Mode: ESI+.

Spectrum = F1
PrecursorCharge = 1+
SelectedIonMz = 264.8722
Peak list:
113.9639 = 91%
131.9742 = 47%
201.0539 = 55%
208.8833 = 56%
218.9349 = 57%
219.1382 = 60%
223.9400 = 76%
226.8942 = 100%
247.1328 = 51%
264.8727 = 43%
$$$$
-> Reads as inorganic or metal-containing ion. Eluted at 8.4 min.

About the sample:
Mass spectrometer: Q Exactive
Run details: method: C18 reverse phase, positive ESI, Q Exactive; run type: blank
Study: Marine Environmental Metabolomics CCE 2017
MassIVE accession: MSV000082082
